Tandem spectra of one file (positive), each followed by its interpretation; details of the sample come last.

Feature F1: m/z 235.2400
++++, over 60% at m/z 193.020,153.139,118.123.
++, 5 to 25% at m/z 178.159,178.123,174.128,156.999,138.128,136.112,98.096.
The ion at 118.123 would be the monomer if this is a proton-bound dimer. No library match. No confident formula. Low-mass fragments fit 118.123 C6H16NO+. Observed at 4794 s.

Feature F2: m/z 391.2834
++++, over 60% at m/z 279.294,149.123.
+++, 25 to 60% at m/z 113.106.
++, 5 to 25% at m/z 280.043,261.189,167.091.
Ion formula probably C24H39O4+. A better scan would help confirm this. Some main peaks are unassigned, so the spectrum may be mixed. Observed at 4822 s.

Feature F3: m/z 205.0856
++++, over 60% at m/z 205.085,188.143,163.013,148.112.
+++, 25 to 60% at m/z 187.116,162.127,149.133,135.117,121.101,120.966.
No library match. No confident formula. Observed at 4816 s.

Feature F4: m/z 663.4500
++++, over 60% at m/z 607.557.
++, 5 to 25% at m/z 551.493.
Ion formula C42H64O4P+; adduct and structure open. A better scan would help confirm this. Some main peaks are unassigned, so the spectrum may be mixed. Observed at 4789 s.

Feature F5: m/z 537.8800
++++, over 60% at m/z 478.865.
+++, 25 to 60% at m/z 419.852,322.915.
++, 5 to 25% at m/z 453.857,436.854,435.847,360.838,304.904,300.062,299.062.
Reads as inorganic or metal-containing ion. (p = 0.80). Observed at 4810 s.

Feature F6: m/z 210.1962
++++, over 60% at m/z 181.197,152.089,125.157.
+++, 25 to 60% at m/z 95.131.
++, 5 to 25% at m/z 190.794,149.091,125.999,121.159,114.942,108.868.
Ion formula C12H24N3+; adduct and structure open. A better scan would help confirm this. Some main peaks are unassigned, so the spectrum may be mixed. Observed at 4799 s.

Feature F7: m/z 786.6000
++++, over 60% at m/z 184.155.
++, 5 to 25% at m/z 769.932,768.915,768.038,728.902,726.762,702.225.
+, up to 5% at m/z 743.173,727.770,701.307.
Ion formula probably C44H85NO8P+. Observed at 4817 s.

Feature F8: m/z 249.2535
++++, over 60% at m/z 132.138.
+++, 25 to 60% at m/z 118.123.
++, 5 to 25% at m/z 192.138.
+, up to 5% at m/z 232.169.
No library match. No confident formula. Low-mass fragments fit 132.138 C7H18NO+, 118.123 C6H16NO+. Observed at 4786 s.

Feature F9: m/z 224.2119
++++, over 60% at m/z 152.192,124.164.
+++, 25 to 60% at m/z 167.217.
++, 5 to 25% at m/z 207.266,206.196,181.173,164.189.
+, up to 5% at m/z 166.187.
Ion formula C13H26N3+; adduct and structure open. A better scan would help confirm this. Some main peaks are unassigned, so the spectrum may be mixed. Observed at 4789 s.

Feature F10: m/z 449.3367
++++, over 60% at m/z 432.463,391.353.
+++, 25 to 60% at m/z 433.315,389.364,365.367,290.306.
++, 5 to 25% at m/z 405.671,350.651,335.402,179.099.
Ion formula probably C26H45N2O4+. A better scan would help confirm this. Observed at 4787 s.

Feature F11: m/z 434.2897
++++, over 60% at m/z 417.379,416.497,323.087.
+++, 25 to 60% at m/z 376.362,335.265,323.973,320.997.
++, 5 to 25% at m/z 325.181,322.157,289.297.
Ion formula probably C25H40NO5+. A better scan would help confirm this. Some main peaks are unassigned, so the spectrum may be mixed. Observed at 4798 s.

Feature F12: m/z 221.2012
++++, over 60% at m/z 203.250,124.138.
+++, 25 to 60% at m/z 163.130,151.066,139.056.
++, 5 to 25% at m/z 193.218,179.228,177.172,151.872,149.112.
Ion formula probably C14H25N2+. Another ion of the same compound would help confirm this. Some main peaks are unassigned, so the spectrum may be mixed. Observed at 4820 s.

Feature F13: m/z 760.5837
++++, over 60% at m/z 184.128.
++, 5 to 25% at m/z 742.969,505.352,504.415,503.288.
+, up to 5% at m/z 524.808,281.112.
Ion formula probably C42H83NO8P+. A better scan would help confirm this. Some main peaks are unassigned, so the spectrum may be mixed. Observed at 4793 s.

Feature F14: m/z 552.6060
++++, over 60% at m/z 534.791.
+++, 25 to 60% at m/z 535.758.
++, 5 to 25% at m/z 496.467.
Ion formula probably C37H78NO+. A better scan would help confirm this. Observed at 4822 s.

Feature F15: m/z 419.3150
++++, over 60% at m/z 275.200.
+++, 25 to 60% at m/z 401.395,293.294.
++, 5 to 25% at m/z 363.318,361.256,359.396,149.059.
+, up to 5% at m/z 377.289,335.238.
Ion formula probably C26H43O4+. (p = 0.80). Observed at 4814 s.
Annotated peaks: 149.059 C9H9O2+; 275.200 C18H27O2+ loss of C8H16O2; 335.238 C24H31O+ loss of C2H12O3

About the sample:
Source: Homo sapiens
MS platform: LTQ Orbitrap Velos
Preparation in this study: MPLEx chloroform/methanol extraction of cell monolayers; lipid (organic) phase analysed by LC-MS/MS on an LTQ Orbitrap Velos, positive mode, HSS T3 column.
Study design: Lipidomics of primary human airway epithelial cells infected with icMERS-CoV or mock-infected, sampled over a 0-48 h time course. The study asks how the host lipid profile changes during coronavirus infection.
Treatment: icMERS-CoV infection
Method: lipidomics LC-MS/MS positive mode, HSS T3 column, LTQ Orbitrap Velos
Time: 24 h
Material: primary human airway epithelial cells
Study: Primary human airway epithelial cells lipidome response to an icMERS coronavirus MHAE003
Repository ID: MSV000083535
